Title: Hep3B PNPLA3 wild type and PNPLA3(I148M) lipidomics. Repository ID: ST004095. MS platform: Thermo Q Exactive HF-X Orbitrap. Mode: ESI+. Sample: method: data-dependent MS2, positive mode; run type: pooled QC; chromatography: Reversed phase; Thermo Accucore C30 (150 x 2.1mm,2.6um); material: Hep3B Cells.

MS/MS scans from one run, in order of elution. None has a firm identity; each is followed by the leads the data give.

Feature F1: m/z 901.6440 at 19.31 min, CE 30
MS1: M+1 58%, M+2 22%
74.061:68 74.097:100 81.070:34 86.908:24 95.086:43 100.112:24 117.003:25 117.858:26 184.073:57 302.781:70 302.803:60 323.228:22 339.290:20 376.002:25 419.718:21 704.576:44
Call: Unassigned.

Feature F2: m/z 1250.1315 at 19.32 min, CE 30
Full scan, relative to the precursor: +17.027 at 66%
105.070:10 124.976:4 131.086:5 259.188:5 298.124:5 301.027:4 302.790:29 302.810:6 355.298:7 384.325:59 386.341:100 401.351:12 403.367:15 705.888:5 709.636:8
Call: No confident match or formula.

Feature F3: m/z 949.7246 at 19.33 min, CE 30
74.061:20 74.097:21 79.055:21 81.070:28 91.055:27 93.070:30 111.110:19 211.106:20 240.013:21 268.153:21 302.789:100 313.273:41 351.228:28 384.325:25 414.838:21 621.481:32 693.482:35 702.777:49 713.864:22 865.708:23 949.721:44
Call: The ion is C61H98NaO6+. This ion alone may not settle the call. The spectrum may be mixed.

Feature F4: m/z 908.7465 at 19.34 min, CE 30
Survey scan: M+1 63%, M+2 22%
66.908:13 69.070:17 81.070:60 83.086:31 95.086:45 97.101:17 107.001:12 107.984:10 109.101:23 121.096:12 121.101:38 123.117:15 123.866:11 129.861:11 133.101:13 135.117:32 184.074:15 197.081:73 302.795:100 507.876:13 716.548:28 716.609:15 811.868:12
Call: Not annotated.

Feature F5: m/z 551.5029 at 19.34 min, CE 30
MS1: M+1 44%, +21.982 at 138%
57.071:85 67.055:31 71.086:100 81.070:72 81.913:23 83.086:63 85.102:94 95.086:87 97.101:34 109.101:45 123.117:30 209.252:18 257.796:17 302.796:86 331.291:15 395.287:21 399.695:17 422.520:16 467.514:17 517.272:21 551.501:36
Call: Tentative composition C35H67O4+.
Peak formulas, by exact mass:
  551.501: C35H67O4+ precursor
  123.117: C9H15+
  109.101: C8H13+
  97.101: C7H13+
  95.086: C7H11+
  85.102: C6H13+
  83.086: C6H11+
  81.070: C6H9+
  71.086: C5H11+
  67.055: C5H7+
  57.071: C4H9+

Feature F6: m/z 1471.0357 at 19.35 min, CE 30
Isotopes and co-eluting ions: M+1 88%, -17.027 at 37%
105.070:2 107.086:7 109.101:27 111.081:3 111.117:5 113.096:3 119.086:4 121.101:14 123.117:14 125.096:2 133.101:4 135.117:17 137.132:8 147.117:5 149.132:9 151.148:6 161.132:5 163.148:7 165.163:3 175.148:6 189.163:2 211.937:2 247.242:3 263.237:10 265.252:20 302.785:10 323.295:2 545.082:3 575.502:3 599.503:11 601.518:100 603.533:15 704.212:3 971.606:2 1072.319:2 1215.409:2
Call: The ion is C81H150NO17P2+. This ion alone may not settle the call. Much of the strong signal is not assigned to this ion.

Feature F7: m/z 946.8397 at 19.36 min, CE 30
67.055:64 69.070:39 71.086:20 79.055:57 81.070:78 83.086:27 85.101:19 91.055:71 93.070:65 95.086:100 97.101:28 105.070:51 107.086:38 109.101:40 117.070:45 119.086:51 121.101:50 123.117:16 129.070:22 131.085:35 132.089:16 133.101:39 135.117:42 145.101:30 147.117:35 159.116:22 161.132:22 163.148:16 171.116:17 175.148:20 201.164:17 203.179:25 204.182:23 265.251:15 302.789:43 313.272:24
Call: Not annotated. The spectrum may be mixed.

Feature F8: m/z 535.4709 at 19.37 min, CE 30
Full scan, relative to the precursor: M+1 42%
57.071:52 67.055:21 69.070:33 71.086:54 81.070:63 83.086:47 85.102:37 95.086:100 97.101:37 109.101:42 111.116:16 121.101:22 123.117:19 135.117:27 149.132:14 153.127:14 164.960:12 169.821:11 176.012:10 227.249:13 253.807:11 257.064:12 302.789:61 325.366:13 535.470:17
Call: C34H63O4+; most likely C34H64O5 as [M+H-H2O]+. No structure assigned.
Peak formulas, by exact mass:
  535.470: C34H63O4+ precursor
  153.127: C10H17O+
  149.132: C11H17+
  135.117: C10H15+
  123.117: C9H15+
  121.101: C9H13+
  111.116: C8H15+
  109.101: C8H13+
  97.101: C7H13+
  95.086: C7H11+
  85.102: C6H13+
  83.086: C6H11+
  81.070: C6H9+
  71.086: C5H11+
  69.070: C5H9+
  67.055: C5H7+
  57.071: C4H9+

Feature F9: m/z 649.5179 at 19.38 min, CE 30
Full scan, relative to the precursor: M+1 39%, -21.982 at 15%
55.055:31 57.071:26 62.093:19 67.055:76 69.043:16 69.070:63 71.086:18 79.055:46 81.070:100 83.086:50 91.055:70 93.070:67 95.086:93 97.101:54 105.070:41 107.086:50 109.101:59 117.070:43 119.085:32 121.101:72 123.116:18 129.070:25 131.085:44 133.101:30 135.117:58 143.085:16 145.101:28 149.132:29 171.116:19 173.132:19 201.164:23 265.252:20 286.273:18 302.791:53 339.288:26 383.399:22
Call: C43H69O4+; most likely C43H70O5 as [M+H-H2O]+. No structure assigned. Likely class: Glycerolipids.
Peak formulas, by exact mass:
  201.164: C15H21+
  173.132: C13H17+
  149.132: C11H17+
  145.101: C11H13+
  143.085: C11H11+
  135.117: C10H15+
  133.101: C10H13+
  131.085: C10H11+
  129.070: C10H9+
  123.116: C9H15+
  121.101: C9H13+
  119.085: C9H11+
  117.070: C9H9+
  109.101: C8H13+
  107.086: C8H11+
  105.070: C8H9+
  97.101: C7H13+
  95.086: C7H11+
  93.070: C7H9+
  91.055: C7H7+
  83.086: C6H11+
  81.070: C6H9+
  79.055: C6H7+
  71.086: C5H11+
  69.070: C5H9+
  67.055: C5H7+
  57.071: C4H9+
  55.055: C4H7+

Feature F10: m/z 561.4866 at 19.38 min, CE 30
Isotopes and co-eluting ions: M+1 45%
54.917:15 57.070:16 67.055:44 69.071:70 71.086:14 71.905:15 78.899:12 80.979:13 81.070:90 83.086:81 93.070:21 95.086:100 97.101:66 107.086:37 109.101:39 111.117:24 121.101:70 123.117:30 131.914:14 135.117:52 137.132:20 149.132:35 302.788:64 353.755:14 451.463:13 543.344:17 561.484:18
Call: Tentative composition C36H65O4+.
Peak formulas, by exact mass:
  561.484: C36H65O4+ precursor
  149.132: C11H17+
  137.132: C10H17+
  135.117: C10H15+
  123.117: C9H15+
  121.101: C9H13+
  111.117: C8H15+
  109.101: C8H13+
  107.086: C8H11+
  97.101: C7H13+
  95.086: C7H11+
  93.070: C7H9+
  83.086: C6H11+
  81.070: C6H9+
  71.086: C5H11+
  69.071: C5H9+
  67.055: C5H7+
  57.070: C4H9+

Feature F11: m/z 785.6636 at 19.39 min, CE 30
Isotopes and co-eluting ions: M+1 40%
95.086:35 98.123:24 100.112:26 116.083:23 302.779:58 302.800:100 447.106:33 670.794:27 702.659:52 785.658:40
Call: Tentative composition C48H90NaO6+. This ion alone may not settle the call. Much of the strong signal is not assigned to this ion.

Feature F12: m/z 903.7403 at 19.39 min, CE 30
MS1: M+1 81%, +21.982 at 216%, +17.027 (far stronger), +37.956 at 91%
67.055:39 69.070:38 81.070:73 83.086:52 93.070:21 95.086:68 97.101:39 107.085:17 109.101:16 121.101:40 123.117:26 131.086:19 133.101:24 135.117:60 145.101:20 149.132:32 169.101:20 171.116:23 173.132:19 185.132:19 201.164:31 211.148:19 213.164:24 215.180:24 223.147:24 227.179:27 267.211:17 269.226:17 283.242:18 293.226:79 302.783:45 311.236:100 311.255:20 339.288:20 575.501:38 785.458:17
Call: Tentative composition C59H99O6+.
Peak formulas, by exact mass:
  283.242: C21H31+
  269.226: C20H29+
  267.211: C20H27+
  227.179: C17H23+
  215.180: C16H23+
  213.164: C16H21+
  201.164: C15H21+
  185.132: C14H17+
  173.132: C13H17+
  171.116: C13H15+
  169.101: C13H13+
  149.132: C11H17+
  145.101: C11H13+
  135.117: C10H15+
  133.101: C10H13+
  131.086: C10H11+
  123.117: C9H15+
  121.101: C9H13+
  109.101: C8H13+
  107.085: C8H11+
  97.101: C7H13+
  95.086: C7H11+
  93.070: C7H9+
  83.086: C6H11+
  81.070: C6H9+
  69.070: C5H9+
  67.055: C5H7+

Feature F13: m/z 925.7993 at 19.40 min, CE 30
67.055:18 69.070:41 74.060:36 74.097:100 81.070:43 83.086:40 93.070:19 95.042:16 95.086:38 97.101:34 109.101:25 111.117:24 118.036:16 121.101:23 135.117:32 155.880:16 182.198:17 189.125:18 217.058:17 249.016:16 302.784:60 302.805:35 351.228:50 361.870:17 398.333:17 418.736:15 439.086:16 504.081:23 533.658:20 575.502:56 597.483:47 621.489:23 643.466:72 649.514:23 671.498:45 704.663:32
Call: Unknown. The spectrum may be mixed.

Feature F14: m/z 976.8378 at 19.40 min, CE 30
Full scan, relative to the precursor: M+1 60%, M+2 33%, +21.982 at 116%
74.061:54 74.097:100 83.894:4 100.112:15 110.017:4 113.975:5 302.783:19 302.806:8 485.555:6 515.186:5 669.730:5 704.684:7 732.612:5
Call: No annotation.

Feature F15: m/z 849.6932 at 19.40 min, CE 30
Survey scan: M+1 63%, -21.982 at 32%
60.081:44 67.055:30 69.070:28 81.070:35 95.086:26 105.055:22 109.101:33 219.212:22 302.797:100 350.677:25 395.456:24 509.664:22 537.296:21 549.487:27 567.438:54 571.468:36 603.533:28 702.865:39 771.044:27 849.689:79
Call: Unassigned.
